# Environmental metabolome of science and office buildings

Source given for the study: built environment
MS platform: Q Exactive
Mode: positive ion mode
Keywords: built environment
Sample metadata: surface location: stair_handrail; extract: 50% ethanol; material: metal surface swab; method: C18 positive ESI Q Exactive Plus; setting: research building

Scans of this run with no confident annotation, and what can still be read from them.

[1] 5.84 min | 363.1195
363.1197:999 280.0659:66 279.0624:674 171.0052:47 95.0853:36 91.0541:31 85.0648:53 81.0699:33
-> Ion C20H20NaO5+, likely [M+Na]+ of C20H20O5; structure open.
Annotated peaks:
m/z 363.1197 C20H20NaO5+ precursor
m/z 279.0624 C15H12NaO4+ (C5H8O lost)
m/z 95.0853 C7H11+
m/z 91.0541 C7H7+
m/z 85.0648 C5H9O+
m/z 81.0699 C6H9+

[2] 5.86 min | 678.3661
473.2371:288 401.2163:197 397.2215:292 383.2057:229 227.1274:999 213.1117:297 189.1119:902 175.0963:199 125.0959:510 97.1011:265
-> Low-mass fragments fit 125.0959 C8H13O+, 97.1011 C7H13+.

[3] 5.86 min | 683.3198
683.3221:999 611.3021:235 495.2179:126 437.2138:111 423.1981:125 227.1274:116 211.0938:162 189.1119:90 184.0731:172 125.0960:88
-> Low-mass fragments fit 125.0960 C8H13O+.

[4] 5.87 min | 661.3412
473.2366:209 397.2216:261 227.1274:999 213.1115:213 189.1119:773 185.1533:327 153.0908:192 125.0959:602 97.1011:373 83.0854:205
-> Tentative formulas, best first: C32H53O14+ 0.64. If C32H53O14+: peaks explained: 473.2366 C23H37O10+, 397.2216 C21H33O7+, 227.1274 C12H19O4+, 213.1115 C11H17O4+, 189.1119 C9H17O4+, 185.1533 C11H21O2+, 153.0908 C9H13O2+, 125.0959 C8H13O+, 97.1011 C7H13+, 83.0854 C6H11+.

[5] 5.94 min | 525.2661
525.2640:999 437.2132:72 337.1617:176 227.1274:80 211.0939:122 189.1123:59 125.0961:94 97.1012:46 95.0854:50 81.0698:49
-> Best ion formula, uncertain: C25H42NaO10+.
Annotated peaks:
m/z 525.2640 C25H42NaO10+ precursor
m/z 437.2132 C21H34NaO8+ (C4H8O2 lost)
m/z 337.1617 C16H26NaO6+
m/z 227.1274 C12H19O4+
m/z 211.0939 C9H16NaO4+
m/z 189.1123 C9H17O4+
m/z 125.0961 C8H13O+
m/z 97.1012 C7H13+
m/z 95.0854 C7H11+
m/z 81.0698 C6H9+

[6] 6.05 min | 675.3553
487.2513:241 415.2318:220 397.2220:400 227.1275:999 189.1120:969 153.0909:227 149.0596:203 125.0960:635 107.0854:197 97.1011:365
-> Low-mass fragments fit 153.0909 C9H13O2+, 125.0960 C8H13O+, 107.0854 C8H11+, 97.1011 C7H13+. Tentative formulas, best first: C31H56NaO14+ 0.49; C37H55O9S+ 0.15.

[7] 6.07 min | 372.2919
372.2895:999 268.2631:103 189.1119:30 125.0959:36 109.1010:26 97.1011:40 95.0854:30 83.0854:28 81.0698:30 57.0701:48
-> Tentative formulas, best first: C21H42NO2S+ 0.56. Top candidate: [M+H]+ of C21H41NO2S. If C21H42NO2S+: assigned ions: 268.2631 C17H34NO+, 125.0959 C8H13O+, 109.1010 C8H13+, 97.1011 C7H13+, 95.0854 C7H11+, 83.0854 C6H11+, 81.0698 C6H9+, 57.0701 C4H9+.

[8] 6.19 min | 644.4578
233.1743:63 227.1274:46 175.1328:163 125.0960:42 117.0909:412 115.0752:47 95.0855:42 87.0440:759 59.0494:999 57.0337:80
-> Ion C31H66NO12+, likely [M+NH4]+ of C31H62O12; structure open. This scan alone may not settle the call.
Annotated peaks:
m/z 233.1743 C12H25O4+
m/z 227.1274 C12H19O4+
m/z 175.1328 C9H19O3+
m/z 125.0960 C8H13O+
m/z 117.0909 C6H13O2+
m/z 115.0752 C6H11O2+
m/z 95.0855 C7H11+
m/z 87.0440 C4H7O2+
m/z 59.0494 C3H7O+
m/z 57.0337 C3H5O+

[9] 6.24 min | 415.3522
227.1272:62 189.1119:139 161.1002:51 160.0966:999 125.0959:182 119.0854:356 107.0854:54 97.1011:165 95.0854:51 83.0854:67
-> Tentative formulas, best first: C23H47N2O4+ 0.73. Top candidate: [M+H]+ of C23H46N2O4. If C23H47N2O4+: fragments: 227.1272 C12H19O4+, 189.1119 C9H17O4+, 160.0966 C7H14NO3+, 125.0959 C8H13O+, 119.0854 C9H11+, 107.0854 C8H11+, 97.1011 C7H13+, 95.0854 C7H11+, 83.0854 C6H11+.

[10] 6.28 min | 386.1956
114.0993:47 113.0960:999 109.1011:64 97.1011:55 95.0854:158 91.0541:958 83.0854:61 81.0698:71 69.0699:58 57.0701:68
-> Tentative formulas, best first: C22H28NO5+ 0.89. If C22H28NO5+: peaks explained: 113.0960 C7H13O+, 109.1011 C8H13+, 97.1011 C7H13+, 95.0854 C7H11+, 91.0541 C7H7+, 83.0854 C6H11+, 81.0698 C6H9+, 69.0699 C5H9+, 57.0701 C4H9+.

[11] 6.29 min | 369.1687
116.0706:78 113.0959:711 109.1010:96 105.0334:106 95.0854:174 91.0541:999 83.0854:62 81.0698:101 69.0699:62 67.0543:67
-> Tentative formulas, best first: C22H25O5+ 0.77; C14H29N2O7S+ 0.11. If C22H25O5+: main product ions: 113.0959 C7H13O+, 109.1010 C8H13+, 105.0334 C7H5O+, 95.0854 C7H11+, 91.0541 C7H7+, 83.0854 C6H11+, 81.0698 C6H9+, 69.0699 C5H9+, 67.0543 C5H7+.

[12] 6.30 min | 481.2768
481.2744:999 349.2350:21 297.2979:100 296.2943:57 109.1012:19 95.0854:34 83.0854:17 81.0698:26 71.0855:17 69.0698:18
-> Ion C24H42NaO8+, likely [M+Na]+ of C24H42O8; structure open. This ion alone may not settle the call.
Annotated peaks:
m/z 481.2744 C24H42NaO8+ precursor
m/z 349.2350 C19H34NaO4+
m/z 109.1012 C8H13+
m/z 95.0854 C7H11+
m/z 83.0854 C6H11+
m/z 81.0698 C6H9+
m/z 71.0855 C5H11+
m/z 69.0698 C5H9+

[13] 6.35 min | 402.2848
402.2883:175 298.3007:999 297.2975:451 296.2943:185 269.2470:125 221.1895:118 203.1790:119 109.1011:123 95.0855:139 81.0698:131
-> Ion C21H40NO6+, likely [M+NH4]+ of C21H36O6; structure open.

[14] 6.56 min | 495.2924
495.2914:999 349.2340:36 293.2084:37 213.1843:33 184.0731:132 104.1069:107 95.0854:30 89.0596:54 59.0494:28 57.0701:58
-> Mass differences fit C6H10O4 to 349.2340. Low-mass fragments fit 104.1069 C5H14NO+, 95.0854 C7H11+, 89.0596 C4H9O2+, 59.0494 C3H7O+, 57.0701 C4H9+.

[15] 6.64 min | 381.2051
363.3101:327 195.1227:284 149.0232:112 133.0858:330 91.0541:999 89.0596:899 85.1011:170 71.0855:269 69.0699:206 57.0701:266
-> Low-mass fragments fit 133.0858 C6H13O3+, 91.0541 C7H7+, 89.0596 C4H9O2+, 85.1011 C6H13+, 71.0855 C5H11+, 69.0699 C5H9+, 57.0701 C4H9+. Tentative formulas, best first: C16H33N2O6S+ 0.09.

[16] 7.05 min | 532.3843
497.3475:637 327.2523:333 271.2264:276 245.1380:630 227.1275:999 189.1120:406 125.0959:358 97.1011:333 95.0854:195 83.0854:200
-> Best ion formula, uncertain: C28H54NO8+.
Annotated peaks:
m/z 497.3475 C28H49O7+ (H2O + NH3 lost)
m/z 327.2523 C19H35O4+
m/z 271.2264 C16H31O3+
m/z 245.1380 C12H21O5+
m/z 227.1275 C12H19O4+
m/z 189.1120 C9H17O4+
m/z 125.0959 C8H13O+
m/z 97.1011 C7H13+
m/z 95.0854 C7H11+
m/z 83.0854 C6H11+

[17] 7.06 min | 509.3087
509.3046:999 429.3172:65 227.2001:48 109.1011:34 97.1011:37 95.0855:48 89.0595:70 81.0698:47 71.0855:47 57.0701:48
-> Low-mass fragments fit 109.1011 C8H13+, 97.1011 C7H13+, 95.0855 C7H11+, 89.0595 C4H9O2+, 81.0698 C6H9+, 71.0855 C5H11+, 57.0701 C4H9+.

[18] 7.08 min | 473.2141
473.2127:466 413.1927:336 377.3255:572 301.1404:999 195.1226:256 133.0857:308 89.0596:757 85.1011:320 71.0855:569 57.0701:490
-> Best ion formula, uncertain: C24H34NaO8+.
Annotated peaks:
m/z 473.2127 C24H34NaO8+ precursor
m/z 413.1927 C22H30NaO6+ (C2H4O2 lost)
m/z 301.1404 C16H22NaO4+
m/z 195.1226 C8H19O5+
m/z 133.0857 C6H13O3+
m/z 89.0596 C4H9O2+
m/z 85.1011 C6H13+
m/z 71.0855 C5H11+
m/z 57.0701 C4H9+

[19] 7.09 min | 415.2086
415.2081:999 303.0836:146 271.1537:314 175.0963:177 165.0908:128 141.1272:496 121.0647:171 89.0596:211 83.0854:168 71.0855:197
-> Best ion formula, uncertain: C22H32NaO6+. This scan alone may not settle the call.
Annotated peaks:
m/z 415.2081 C22H32NaO6+ precursor
m/z 303.0836 C14H16NaO6+
m/z 271.1537 C14H23O5+
m/z 175.0963 C8H15O4+
m/z 165.0908 C10H13O2+
m/z 141.1272 C9H17O+
m/z 121.0647 C8H9O+
m/z 83.0854 C6H11+
m/z 71.0855 C5H11+

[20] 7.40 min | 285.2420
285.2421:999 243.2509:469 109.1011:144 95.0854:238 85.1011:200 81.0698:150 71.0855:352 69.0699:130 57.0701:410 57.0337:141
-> A weak lead: MG 14:0, C17H34O4, [M+H-H2O]+.
Annotated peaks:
m/z 285.2421 C17H33O3+ precursor
m/z 109.1011 C8H13+
m/z 95.0854 C7H11+
m/z 85.1011 C6H13+
m/z 81.0698 C6H9+
m/z 71.0855 C5H11+
m/z 69.0699 C5H9+
m/z 57.0701 C4H9+
m/z 57.0337 C3H5O+

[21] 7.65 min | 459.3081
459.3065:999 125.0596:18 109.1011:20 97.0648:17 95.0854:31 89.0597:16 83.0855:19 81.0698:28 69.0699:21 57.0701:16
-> Low-mass fragments fit 125.0596 C7H9O2+, 109.1011 C8H13+, 97.0648 C6H9O+, 95.0854 C7H11+, 89.0597 C4H9O2+, 83.0855 C6H11+, 81.0698 C6H9+, 69.0699 C5H9+, 57.0701 C4H9+.

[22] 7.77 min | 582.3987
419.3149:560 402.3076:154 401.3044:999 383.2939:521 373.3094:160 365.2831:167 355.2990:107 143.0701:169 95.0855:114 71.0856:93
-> Ion C32H56NO8+, likely [M+NH4]+ of C32H52O8; structure open.
Annotated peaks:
m/z 419.3149 C26H43O4+
m/z 401.3044 C26H41O3+
m/z 373.3094 C25H41O2+
m/z 355.2990 C25H39O+
m/z 143.0701 C7H11O3+
m/z 95.0855 C7H11+
m/z 71.0856 C5H11+

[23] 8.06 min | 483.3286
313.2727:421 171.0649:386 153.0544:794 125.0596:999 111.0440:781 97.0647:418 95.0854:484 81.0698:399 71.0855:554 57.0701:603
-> Low-mass fragments fit 171.0649 C8H11O4+, 153.0544 C8H9O3+, 125.0596 C7H9O2+, 111.0440 C6H7O2+, 97.0647 C6H9O+, 95.0854 C7H11+, 81.0698 C6H9+, 71.0855 C5H11+, 57.0701 C4H9+. Tentative formulas, best first: C25H48NaO7+ 0.26.

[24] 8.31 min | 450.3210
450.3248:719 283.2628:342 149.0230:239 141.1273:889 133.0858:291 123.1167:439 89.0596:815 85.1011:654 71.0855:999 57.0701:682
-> Low-mass fragments fit 141.1273 C9H17O+, 133.0858 C6H13O3+, 123.1167 C9H15+, 89.0596 C4H9O2+, 85.1011 C6H13+, 71.0855 C5H11+, 57.0701 C4H9+.

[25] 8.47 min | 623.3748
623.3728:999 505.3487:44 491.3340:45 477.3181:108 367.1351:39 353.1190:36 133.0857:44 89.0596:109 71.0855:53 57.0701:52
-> Mass differences fit C5H8O4 to 491.3340, C6H10O4 to 477.3181. Low-mass fragments fit 133.0857 C6H13O3+, 89.0596 C4H9O2+, 71.0855 C5H11+, 57.0701 C4H9+. Tentative formulas, best first: C32H56NaO10+ 0.22.

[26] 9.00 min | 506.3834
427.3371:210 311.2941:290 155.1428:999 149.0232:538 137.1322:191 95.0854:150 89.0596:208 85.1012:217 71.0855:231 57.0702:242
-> Ion C30H52NO5+, likely [M+NH4]+ of C30H48O5; structure open.
Annotated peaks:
m/z 311.2941 C20H39O2+
m/z 155.1428 C10H19O+
m/z 149.0232 C8H5O3+
m/z 137.1322 C10H17+
m/z 95.0854 C7H11+
m/z 85.1012 C6H13+
m/z 71.0855 C5H11+
m/z 57.0702 C4H9+
